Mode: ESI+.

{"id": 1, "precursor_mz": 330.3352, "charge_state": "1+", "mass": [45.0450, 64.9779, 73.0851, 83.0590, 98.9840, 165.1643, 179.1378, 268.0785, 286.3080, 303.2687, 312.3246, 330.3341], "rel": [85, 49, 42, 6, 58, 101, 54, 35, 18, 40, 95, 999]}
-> Ion formula probably C20H44NO2+.

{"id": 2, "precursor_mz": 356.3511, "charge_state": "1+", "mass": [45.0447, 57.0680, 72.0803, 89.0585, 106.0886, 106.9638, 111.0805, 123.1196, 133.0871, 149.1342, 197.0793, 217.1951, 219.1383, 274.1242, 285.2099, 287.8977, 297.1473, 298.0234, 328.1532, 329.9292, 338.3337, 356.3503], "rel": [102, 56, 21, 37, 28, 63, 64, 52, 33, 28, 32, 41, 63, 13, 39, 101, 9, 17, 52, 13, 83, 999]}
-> Low-mass fragments fit 111.0805 C7H11O+, 72.0803 C4H10N+. No formula scored well. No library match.

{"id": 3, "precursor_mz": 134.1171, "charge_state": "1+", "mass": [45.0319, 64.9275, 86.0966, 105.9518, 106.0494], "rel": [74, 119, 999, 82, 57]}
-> Ion formula probably C6H16NO2+. This spectrum alone may not be enough to confirm it. (p = 0.84).
Peak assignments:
86.0966: C5H12N+ (loss of CH4O2)

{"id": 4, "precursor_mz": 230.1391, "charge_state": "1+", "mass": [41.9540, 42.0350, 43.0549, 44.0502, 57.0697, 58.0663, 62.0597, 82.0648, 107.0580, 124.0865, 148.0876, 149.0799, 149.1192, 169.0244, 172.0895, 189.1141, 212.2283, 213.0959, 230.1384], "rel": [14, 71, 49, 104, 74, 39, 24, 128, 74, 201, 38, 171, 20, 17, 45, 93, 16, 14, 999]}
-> Ion formula probably C12H16N5+. (p = 0.62).
Peak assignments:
230.1384: C12H16N5+ (precursor)
189.1141: C10H13N4+ (loss of C2H3N)
149.1192: C10H15N+•
148.0876: C8H10N3+ (loss of C4H6N2)
124.0865: C6H10N3+ (loss of C6H6N2)
82.0648: C5H8N+ (loss of C7H8N4)
57.0697: C4H9+ (loss of C8H7N5)
44.0502: C2H6N+ (loss of C10H10N4)
43.0549: C3H7+ (loss of C9H9N5)

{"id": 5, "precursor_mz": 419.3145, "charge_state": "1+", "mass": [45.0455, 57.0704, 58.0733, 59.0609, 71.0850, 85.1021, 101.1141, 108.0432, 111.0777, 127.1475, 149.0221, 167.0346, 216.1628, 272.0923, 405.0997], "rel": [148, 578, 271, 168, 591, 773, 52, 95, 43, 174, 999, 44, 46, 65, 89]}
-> Ion formula probably C26H43O4+. This spectrum alone may not be enough to confirm it. (p = 0.70).
Peak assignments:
167.0346: C8H7O4+
127.1475: C9H19+
85.1021: C6H13+
71.0850: C5H11+
57.0704: C4H9+

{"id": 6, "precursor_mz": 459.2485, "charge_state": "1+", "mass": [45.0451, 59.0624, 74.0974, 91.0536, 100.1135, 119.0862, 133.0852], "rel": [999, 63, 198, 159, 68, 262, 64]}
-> Low-mass fragments fit 119.0862 C9H11+, 91.0536 C7H7+. No formula scored well. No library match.

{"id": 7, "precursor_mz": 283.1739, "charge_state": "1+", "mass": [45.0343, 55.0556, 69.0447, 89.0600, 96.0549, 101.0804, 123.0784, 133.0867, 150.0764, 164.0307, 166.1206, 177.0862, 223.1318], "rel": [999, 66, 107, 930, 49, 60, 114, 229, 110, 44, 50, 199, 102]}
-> Low-mass fragments fit 89.0600 C4H9O2+, 69.0447 C3H5N2+, 45.0343 C2H5O+. Candidate ion formulas, none certain: C12H27O7+, score 0.39. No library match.

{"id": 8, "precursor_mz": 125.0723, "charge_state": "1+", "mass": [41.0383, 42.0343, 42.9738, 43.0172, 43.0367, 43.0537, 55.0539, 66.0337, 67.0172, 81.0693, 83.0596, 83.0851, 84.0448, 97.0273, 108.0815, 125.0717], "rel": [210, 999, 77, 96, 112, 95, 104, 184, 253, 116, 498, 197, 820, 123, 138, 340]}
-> Ion formula probably C6H9N2O+. (p = 0.88).
Peak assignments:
125.0717: C6H9N2O+ (precursor)
84.0448: C4H6NO+ (loss of C2H3N)
83.0596: C4H7N2+ (loss of C2H2O)
67.0172: C4H3O+ (loss of C2H6N2)
66.0337: C4H4N+ (loss of C2H5NO)
55.0539: C4H7+ (loss of C2H2N2O)
43.0537: C3H7+ (loss of C3H2N2O)
43.0172: C2H3O+ (loss of C4H6N2)
42.0343: C2H4N+ (loss of C4H5NO)
41.0383: C3H5+ (loss of C3H4N2O)

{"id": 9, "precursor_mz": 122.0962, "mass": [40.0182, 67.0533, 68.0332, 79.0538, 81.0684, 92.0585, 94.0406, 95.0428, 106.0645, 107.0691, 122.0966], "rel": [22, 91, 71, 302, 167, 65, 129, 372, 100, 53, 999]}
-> The ion is C8H12N+.

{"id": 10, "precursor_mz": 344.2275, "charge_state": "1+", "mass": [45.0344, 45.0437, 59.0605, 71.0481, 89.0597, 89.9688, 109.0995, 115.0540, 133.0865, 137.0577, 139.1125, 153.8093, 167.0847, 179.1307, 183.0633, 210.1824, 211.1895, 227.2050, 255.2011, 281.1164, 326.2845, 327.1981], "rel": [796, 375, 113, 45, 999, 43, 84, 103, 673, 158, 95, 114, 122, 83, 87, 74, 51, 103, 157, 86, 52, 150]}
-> [M+NH4]+ of C14H30O8; best candidate, uncertain: heptaethylene glycol, OCCOCCOCCOCCOCCOCCOCCO. This spectrum alone may not be enough to confirm it. (p = 0.51).
Peak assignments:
167.0847: C13H11+ (loss of CH23NO8)
139.1125: C9H15O+
133.0865: C6H13O3+
115.0540: C9H7+
89.0597: C4H9O2+
71.0481: C4H7O+
45.0344: C2H5O+
Chance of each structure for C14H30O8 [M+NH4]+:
heptaethylene glycol, OCCOCCOCCOCCOCCOCCOCCO: 51%
none of these: 49%

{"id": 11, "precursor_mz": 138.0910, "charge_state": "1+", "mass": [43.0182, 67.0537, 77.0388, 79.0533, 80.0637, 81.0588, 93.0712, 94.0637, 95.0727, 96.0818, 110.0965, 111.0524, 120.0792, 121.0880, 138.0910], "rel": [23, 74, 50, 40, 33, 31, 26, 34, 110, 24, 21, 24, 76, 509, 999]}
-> C8H12NO+; most likely C8H11NO as [M+H]+. No structure assigned. (p = 0.74).
Peak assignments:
138.0910: C8H12NO+ (precursor)
121.0880: C8H11N+•
110.0965: C7H12N+ (loss of CO)
79.0533: C6H7+ (loss of C2H5NO)
77.0388: C6H5+ (loss of C2H7NO)
67.0537: C5H7+ (loss of C3H5NO)
43.0182: C2H3O+ (loss of C6H9N)
Chance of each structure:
2,4,6-Trimethylpyridine 1-oxide, Cc1cc(C)[n+]([O-])c(C)c1 as [M+H]+: 25%
1-hydroxy-2,4,5-trimethylpyridin-1-ium, Cc1cc(C)[n+](O)cc1C as [M]+: 13%
1-hydroxy-2,3,6-trimethylpyridin-1-ium, Cc1ccc(C)[n+](O)c1C as [M]+: 9%
1-hydroxy-2,3,4-trimethylpyridin-1-ium, Cc1cc[n+](O)c(C)c1C as [M]+: 7%
2,3,5-trimethyl-1-oxidopyridin-1-ium, Cc1cc(C)c(C)[n+]([O-])c1 as [M+H]+: 4%
none of these: 42%

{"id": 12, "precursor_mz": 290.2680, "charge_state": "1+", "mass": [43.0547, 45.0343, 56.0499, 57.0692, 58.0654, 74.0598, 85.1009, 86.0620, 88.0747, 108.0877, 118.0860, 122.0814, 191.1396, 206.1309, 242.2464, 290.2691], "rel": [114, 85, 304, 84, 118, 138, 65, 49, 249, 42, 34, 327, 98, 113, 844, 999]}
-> C16H36NO3+; most likely C16H35NO3 as [M+H]+. No structure assigned. (p = 0.87).
Peak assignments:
290.2691: C16H36NO3+ (precursor)
242.2464: C15H32NO+ (loss of CH4O2)
122.0814: C4H12NO3+ (loss of C12H24)
118.0860: C5H12NO2+ (loss of C11H24O)
88.0747: C4H10NO+
85.1009: C6H13+
74.0598: C3H8NO+
58.0654: C3H8N+
57.0692: C4H9+
56.0499: C3H6N+
45.0343: C2H5O+
43.0547: C3H7+
Chance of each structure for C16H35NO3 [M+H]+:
N,N-bis(2-hydroxyethyl)dodecan-1-amine oxide, CCCCCCCCCCCC[N+]([O-])(CCO)CCO: 49%
none of these: 51%

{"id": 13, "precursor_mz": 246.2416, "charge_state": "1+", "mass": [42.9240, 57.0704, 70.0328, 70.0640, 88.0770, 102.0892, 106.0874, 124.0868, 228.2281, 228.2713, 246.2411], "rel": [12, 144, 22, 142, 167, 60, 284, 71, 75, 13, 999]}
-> The ion is C14H32NO2+. This scan alone may not settle the call.

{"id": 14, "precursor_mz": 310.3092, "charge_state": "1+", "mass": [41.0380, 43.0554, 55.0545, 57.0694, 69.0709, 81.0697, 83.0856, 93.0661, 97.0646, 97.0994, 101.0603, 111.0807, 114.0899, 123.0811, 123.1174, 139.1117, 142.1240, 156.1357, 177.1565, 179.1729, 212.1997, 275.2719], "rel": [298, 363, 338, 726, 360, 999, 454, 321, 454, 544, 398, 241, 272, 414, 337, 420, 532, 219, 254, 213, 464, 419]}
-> C20H40NO+; most likely C20H39NO as [M+H]+. No structure assigned. (p = 0.72).
Peak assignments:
275.2719: C20H35+ (loss of H2O + NH3)
212.1997: C13H26NO+ (loss of C7H14)
139.1117: C9H15O+ (loss of C11H25N)
123.1174: C9H15+ (loss of C11H25NO)
123.0811: C8H11O+ (loss of C12H29N)
111.0807: C7H11O+ (loss of C13H29N)
97.0646: C6H9O+
83.0856: C6H11+
81.0697: C6H9+
57.0694: C4H9+
55.0545: C4H7+
41.0380: C3H5+

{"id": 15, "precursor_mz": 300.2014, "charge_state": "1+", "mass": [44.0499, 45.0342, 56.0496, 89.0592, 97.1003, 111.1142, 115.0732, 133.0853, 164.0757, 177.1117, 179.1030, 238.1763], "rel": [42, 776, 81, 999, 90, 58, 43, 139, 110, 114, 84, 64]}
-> Likely Hexaethylene glycol, OCCOCCOCCOCCOCCOCCO (C12H26O7, [M+NH4]+). (p = 0.88).
Peak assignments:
133.0853: C6H13O3+ from *CCOCCOCCO
97.1003: C7H13+
89.0592: C4H9O2+ from *CCOCCO
45.0342: C2H5O+
Chance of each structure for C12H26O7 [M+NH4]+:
Hexaethylene glycol, OCCOCCOCCOCCOCCOCCO: 88%
none of these: 12%

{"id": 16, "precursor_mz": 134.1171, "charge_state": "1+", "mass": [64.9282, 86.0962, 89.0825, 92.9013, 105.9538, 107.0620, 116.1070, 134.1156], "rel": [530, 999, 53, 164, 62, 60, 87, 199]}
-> Ion formula probably C6H16NO2+. This spectrum alone may not be enough to confirm it. (p = 0.84).
Peak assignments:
116.1070: C6H14NO+ (loss of H2O)
86.0962: C5H12N+ (loss of CH4O2)

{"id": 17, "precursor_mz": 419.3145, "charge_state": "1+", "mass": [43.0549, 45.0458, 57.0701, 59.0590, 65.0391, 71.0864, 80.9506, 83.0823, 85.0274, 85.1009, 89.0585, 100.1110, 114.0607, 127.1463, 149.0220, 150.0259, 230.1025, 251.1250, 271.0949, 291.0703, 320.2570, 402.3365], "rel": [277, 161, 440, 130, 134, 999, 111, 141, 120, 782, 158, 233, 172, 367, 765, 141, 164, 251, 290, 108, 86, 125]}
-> C26H43O4+; most likely C26H42O4 as [M+H]+. No structure assigned.

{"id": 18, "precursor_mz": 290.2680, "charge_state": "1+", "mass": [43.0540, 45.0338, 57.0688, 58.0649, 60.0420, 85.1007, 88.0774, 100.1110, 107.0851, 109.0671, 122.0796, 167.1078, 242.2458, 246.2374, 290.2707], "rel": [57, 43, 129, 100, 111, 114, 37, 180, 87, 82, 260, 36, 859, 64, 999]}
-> C16H36NO3+; most likely C16H35NO3 as [M+H]+. No structure assigned.

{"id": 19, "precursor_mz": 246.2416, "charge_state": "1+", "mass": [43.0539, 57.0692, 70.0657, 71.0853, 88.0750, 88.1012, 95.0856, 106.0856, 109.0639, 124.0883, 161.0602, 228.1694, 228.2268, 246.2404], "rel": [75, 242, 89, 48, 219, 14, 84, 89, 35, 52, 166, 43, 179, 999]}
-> Low-mass fragments fit 106.0856 C4H12NO2+, 88.0750 C4H10NO+, 71.0853 C5H11+, 57.0692 C4H9+, 43.0539 C3H7+. No formula scored well. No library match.

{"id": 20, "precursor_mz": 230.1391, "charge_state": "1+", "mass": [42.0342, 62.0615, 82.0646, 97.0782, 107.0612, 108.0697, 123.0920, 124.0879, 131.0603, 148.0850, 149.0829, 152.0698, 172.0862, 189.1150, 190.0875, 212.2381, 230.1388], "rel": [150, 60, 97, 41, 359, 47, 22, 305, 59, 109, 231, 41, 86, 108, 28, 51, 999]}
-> Ion formula probably C12H16N5+. This spectrum alone may not be enough to confirm it. (p = 0.79).
Peak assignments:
230.1388: C12H16N5+ (precursor)
172.0862: C10H10N3+ (loss of C2H6N2)
149.0829: C7H9N4+ (loss of C5H7N)
131.0603: C8H7N2+ (loss of C4H9N3)
123.0920: C7H11N2+ (loss of C5H5N3)
107.0612: C6H7N2+ (loss of C6H9N3)
82.0646: C5H8N+ (loss of C7H8N4)
42.0342: C2H4N+ (loss of C10H12N4)

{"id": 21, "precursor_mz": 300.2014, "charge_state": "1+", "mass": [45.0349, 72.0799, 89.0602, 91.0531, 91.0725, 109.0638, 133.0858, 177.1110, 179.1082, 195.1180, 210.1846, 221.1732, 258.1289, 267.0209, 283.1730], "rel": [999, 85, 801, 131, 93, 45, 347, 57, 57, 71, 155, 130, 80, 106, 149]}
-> The ion is C12H30NO7+. (p = 0.91).
Peak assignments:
283.1730: C12H27O7+ (loss of NH3)
221.1732: C11H25O4+ (loss of CH5NO3)
133.0858: C6H13O3+ (loss of C6H17NO4)
109.0638: C7H9O+ (loss of C5H21NO6)
89.0602: C4H9O2+

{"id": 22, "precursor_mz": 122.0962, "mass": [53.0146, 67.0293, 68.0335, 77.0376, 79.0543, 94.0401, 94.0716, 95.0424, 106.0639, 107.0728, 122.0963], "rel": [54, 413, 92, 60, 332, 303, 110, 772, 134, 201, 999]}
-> C8H12N+; most likely C8H11N as [M+H]+. No structure assigned.

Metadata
Organism or sample type: Homo sapiens
Instrument: 6545 Q-TOF LC/MS
Project: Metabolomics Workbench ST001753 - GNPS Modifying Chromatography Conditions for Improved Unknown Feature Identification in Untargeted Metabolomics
